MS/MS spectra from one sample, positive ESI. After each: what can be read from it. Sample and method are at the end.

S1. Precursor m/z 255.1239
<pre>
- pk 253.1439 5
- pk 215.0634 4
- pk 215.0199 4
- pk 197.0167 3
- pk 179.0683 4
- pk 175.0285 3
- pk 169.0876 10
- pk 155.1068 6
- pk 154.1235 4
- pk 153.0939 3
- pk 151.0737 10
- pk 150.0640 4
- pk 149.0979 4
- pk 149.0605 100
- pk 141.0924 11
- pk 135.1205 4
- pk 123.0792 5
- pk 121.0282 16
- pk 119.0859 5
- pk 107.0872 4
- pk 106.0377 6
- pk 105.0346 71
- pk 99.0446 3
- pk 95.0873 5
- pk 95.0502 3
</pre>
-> [M+H]+ of C13H18O5, probably 2-[2-(2-hydroxyethoxy)ethoxy]ethyl benzoate, O=C(OCCOCCOCCO)c1ccccc1. Class: Benzene and substituted derivatives. Estimated probability 0.76. Retention time: 3.9 min.
Annotated peaks: 95.0873 C7H11+; 105.0346 C7H5O+ benzoyl; 119.0859 C9H11+; 121.0282 C7H5O2+ (*OC(=O)c1ccccc1); 123.0792 C8H11O+; 141.0924 C8H13O2+; 149.0605 C9H9O2+ (*CCOC(=O)c1ccccc1); 155.1068 C9H15O2+; 169.0876 C9H13O3+ loss of C4H6O2
Structure candidates for C13H18O5 [M+H]+, most likely first: 2-[2-(2-hydroxyethoxy)ethoxy]ethyl benzoate, O=C(OCCOCCOCCO)c1ccccc1 (0.76); other (0.24)

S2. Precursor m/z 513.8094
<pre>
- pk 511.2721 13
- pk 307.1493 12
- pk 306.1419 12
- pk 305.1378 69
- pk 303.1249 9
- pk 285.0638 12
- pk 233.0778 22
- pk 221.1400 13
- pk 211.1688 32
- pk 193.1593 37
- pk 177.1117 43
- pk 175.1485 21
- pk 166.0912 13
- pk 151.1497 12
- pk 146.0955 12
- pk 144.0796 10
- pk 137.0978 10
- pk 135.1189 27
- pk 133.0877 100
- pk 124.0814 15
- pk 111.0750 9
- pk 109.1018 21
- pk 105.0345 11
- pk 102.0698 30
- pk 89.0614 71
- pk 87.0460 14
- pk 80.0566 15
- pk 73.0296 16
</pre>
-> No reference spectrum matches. Formula: undetermined. By mass alone: 151.1497 C11H19+, 135.1189 C10H15+, 89.0614 C4H9O2+, 87.0460 C4H7O2+, 73.0296 C3H5O2+. Retention time: 3.9 min.

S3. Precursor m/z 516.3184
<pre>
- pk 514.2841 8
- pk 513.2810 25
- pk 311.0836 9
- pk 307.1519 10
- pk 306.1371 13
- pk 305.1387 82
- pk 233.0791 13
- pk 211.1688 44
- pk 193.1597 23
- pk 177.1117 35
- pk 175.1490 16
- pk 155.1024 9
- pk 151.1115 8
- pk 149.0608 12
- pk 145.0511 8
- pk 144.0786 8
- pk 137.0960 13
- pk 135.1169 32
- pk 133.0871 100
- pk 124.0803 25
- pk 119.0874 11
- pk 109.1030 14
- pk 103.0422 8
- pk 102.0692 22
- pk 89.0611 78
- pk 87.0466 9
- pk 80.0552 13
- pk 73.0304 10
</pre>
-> Tentative composition C26H46NO9+. This scan alone may not settle the call. Estimated probability 0.72. Retention time: 3.9 min.
Annotated peaks: 73.0304 C3H5O2+; 89.0611 C4H9O2+; 109.1030 C8H13+; 119.0874 C9H11+; 133.0871 C6H13O3+; 135.1169 C10H15+; 137.0960 C9H13O+; 145.0511 C6H9O4+; 149.0608 C9H9O2+; 151.1115 C10H15O+; 175.1490 C13H19+; 177.1117 C8H17O4+; 193.1597 C13H21O+; 211.1688 C13H23O2+; 233.0791 C13H13O4+

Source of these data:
Organism: Homo sapiens
Instrument: maXis
Preparation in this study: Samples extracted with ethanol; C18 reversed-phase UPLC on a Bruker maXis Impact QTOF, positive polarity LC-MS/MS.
Material: oral cavity swab
Method: C18 RP-UPLC maXis Impact positive mode
Clinical group: healthy late preterm infant
